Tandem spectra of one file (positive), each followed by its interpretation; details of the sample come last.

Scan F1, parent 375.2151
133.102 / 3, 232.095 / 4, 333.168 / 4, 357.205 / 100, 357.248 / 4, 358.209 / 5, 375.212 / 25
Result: Mass differences fit H2O to 357.205. [M+Na]+ of C20H32O5; a weak lead is Prostaglandin E2, CCCCCC(O)C=CC1C(O)CC(=O)C1CC=CCCCC(=O)O or something close to it. (p = 0.59). Observed at 3.5 min.
Chance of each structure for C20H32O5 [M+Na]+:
  Prostaglandin E2, CCCCCC(O)C=CC1C(O)CC(=O)C1CC=CCCCC(=O)O 34%
  PGI2, CCCCCC(O)C=CC1C(O)CC2OC(=CCCCC(=O)O)CC21 27%
  Prostaglandin H2, CCCCCC(O)C=CC1C2CC(OO2)C1CC=CCCCC(=O)O 8%
  none of these 31%

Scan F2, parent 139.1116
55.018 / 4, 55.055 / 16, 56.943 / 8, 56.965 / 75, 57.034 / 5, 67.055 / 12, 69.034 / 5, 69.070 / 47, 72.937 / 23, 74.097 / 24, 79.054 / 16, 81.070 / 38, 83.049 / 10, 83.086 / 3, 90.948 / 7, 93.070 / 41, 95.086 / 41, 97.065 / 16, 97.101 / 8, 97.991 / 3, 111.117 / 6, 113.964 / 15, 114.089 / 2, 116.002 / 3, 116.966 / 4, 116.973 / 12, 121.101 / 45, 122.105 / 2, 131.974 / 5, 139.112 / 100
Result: Mass differences fit H2O to 121.101, C3H6 to 97.065, C2H6O to 93.070, C4H8 to 83.049. Peaks explained: 121.101 C9H13+, 97.065 C6H9O+, 95.086 C7H11+, 93.070 C7H9+, 81.070 C6H9+, 69.070 C5H9+. The ion is C9H15O+. (p = 1.00). Observed at 3.6 min.
Chance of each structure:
  Trans,cis-2,6-Nonadienal, CCC=CCCC=CC=O as [M+H]+ 10%
  4-Hydroxynonenal, CCCCCC(O)C=CC=O as [M+H-H2O]+ 5%
  2-prop-2-enylcyclohexan-1-one, C=CCC1CCCCC1=O as [M+H]+ 3%
  none of these 82%

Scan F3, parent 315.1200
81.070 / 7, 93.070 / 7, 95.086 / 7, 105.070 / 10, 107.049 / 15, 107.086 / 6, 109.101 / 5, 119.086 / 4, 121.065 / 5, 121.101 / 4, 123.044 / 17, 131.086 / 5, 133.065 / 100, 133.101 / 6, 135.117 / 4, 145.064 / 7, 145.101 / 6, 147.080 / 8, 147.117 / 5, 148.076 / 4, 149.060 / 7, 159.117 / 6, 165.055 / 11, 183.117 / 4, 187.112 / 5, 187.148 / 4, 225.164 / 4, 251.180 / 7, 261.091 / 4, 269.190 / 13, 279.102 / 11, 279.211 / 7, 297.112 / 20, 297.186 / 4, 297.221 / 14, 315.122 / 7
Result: Ion formula probably C16H20NaO5+. Another ion of the same compound would help confirm this. (p = 0.78). Observed at 3.6 min.

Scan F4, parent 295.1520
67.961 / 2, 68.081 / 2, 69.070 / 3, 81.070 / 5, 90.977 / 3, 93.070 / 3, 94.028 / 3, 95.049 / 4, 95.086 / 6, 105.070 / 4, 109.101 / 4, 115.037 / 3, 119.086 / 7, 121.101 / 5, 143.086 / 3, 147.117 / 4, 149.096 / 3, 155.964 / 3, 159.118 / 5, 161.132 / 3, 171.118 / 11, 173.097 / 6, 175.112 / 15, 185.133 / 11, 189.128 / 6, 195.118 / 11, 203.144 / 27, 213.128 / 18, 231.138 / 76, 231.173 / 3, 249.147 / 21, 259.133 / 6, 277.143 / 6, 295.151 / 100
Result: Mass differences fit CH2O2 to 249.147. Small ions: 171.118 C13H15+, 119.086 C9H11+, 95.086 C7H11+. Candidate ion formulas, none certain: C14H22F3O3+ (score 0.21, explains 89%). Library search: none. Observed at 3.5 min.

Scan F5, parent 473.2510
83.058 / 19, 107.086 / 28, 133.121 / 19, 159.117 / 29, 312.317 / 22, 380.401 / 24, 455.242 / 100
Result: Mass differences fit H2O to 455.242. Small ions: 159.117 C12H15+, 107.086 C8H11+. Formula: undetermined. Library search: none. Observed at 3.7 min.

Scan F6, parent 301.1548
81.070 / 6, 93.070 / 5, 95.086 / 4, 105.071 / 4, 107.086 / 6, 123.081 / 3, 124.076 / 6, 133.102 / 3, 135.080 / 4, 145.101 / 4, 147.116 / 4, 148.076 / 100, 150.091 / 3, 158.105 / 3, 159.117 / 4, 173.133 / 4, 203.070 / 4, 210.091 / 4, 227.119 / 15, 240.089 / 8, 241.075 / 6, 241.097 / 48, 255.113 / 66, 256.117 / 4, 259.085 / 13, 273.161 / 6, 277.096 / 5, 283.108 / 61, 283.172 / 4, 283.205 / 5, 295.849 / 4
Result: Mass differences fit C2H6O to 255.113. The ion is C17H21N2O3+. This scan alone may not settle the call. (p = 0.92). Observed at 3.6 min.

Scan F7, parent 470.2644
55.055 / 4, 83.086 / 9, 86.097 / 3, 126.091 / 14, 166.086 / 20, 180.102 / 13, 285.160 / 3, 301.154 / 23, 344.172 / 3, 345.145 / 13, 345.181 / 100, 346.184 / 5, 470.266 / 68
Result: Ion formula probably C26H36N3O5+. Possibly formed in the source. (p = 0.82). Observed at 3.6 min.

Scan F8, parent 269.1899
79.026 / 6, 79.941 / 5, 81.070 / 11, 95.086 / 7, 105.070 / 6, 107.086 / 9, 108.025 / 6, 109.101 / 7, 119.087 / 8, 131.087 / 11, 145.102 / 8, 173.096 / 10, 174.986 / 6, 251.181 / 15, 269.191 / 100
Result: Fragments: 173.096 C12H13O+, 145.102 C11H13+, 131.087 C10H11+, 119.087 C9H11+, 107.086 C8H11+, 81.070 C6H9+. Ion formula probably C19H25O+. (p = 0.74). Observed at 3.6 min.
Chance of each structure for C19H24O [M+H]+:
  C=C1CCC2C3CCC4=CC(=O)CCC4=C3CCC12C 10%
  CC12CCCC1C1CCC3C=CC(=O)C=C3C=C1CC2 3%
  none of these 87%

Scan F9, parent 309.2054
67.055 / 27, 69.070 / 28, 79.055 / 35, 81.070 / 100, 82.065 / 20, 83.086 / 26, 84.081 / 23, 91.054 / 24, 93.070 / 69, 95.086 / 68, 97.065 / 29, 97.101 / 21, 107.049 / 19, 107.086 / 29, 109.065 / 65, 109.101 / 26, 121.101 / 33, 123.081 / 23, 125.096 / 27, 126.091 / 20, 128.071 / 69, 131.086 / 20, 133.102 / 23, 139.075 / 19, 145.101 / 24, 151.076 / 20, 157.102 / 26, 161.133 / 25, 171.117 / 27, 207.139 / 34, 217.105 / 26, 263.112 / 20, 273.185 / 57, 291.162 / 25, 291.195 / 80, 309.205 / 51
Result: Mass differences fit H2O to 291.195, 2 H2O to 273.185. Small ions: 95.086 C7H11+, 93.070 C7H9+, 81.070 C6H9+. Formula: undetermined. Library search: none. Observed at 3.6 min.

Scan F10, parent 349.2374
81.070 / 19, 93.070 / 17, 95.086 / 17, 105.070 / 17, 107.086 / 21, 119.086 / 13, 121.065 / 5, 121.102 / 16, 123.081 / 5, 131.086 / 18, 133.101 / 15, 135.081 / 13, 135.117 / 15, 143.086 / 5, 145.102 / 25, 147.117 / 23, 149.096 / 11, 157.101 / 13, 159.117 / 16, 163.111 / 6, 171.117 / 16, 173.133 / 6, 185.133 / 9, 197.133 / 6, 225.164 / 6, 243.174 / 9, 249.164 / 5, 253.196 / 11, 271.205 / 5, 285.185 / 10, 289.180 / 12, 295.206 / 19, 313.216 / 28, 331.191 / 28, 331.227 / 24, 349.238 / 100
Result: Mass differences fit H2O to 331.227, 2 H2O to 313.216, 3 H2O to 295.206. Main product ions: 331.227 C21H31O3+, 313.216 C21H29O2+, 147.117 C11H15+, 145.102 C11H13+, 107.086 C8H11+, 81.070 C6H9+. Likely formula C21H32O4 ([M+H]+, ion C21H33O4+). (p = 0.79). Observed at 3.5 min.
Chance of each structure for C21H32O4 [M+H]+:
  Alfadolone, CC12CC(=O)C3C(CCC4CC(O)CCC43C)C1CCC2C(=O)CO 48%
  CC(=O)C1CCC2C3CCC4CC(O)C(O)CC4(C)C3C(=O)CC12C 10%
  CC(=O)C1(O)CCC2C3CCC4CC(O)CCC4(C)C3C(=O)CC21C 7%
  CC(O)C1CCC2C3=CC(=O)C4CC(O)C(O)CC4(C)C3CCC21C 6%
  none of these 29%

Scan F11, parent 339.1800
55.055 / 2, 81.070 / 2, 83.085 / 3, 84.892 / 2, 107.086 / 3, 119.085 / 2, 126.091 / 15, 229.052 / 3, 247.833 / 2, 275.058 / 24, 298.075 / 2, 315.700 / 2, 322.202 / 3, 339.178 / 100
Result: Small ions: 126.091 C7H12NO+, 107.086 C8H11+, 83.085 C6H11+. Formula: undetermined. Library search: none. Observed at 3.7 min.

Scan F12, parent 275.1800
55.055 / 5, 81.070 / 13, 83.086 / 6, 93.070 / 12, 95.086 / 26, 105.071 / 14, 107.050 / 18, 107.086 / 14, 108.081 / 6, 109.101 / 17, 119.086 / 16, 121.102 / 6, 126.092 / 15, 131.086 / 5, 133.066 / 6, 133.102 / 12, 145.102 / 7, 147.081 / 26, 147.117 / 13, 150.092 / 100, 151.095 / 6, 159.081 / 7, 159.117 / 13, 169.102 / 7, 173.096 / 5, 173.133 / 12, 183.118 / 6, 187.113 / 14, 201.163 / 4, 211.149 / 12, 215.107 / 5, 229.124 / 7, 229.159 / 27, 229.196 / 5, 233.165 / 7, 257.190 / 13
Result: Small ions: 119.086 C9H11+, 109.101 C8H13+, 95.086 C7H11+. Formula: undetermined. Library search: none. Observed at 3.7 min.

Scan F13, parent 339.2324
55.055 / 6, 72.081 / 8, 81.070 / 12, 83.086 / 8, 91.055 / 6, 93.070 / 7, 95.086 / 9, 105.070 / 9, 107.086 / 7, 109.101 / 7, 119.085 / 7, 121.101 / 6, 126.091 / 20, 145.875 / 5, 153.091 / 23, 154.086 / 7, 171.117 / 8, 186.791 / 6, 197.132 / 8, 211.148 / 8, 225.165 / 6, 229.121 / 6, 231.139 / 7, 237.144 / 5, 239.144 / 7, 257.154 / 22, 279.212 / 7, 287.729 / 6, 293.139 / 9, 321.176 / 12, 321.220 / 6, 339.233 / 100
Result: Mass differences fit C2H4O2 to 279.212. Ion formula probably C23H31O2+. This scan alone may not settle the call. (p = 0.73). Observed at 3.6 min.

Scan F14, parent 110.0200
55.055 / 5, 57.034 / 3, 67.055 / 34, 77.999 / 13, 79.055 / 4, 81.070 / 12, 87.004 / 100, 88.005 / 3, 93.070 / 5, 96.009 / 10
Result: Formula: undetermined. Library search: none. Observed at 3.6 min.

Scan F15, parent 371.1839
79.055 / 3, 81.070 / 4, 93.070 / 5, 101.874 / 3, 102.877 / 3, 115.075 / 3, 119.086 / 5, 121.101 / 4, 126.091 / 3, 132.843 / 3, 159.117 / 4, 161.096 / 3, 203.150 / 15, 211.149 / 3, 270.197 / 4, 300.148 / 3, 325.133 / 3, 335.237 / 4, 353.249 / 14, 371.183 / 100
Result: Ion formula probably C20H28NaO5+. This scan alone may not settle the call. Observed at 3.6 min.

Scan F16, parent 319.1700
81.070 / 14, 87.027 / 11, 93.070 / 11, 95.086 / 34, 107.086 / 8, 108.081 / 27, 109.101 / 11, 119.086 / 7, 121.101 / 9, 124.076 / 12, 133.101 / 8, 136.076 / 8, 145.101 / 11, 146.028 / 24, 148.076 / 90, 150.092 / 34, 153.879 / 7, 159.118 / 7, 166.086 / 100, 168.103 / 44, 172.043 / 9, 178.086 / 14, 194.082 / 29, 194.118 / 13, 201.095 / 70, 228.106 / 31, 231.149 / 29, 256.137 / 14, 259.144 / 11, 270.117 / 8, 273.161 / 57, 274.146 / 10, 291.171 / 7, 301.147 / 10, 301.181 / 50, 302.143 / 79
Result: Small ions: 108.081 C7H10N+, 95.086 C7H11+, 81.070 C6H9+. Formula: undetermined. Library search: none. Observed at 3.6 min.

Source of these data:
Source: Rattus norvegicus
Acquired on: Q Exactive
Preparation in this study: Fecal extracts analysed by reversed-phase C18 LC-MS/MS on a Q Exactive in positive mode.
Sample metadata: material: feces; setting: chronic disruption of rhythms; treatment: prebiotic diet
Title: ONR Primary - Rat - fecal
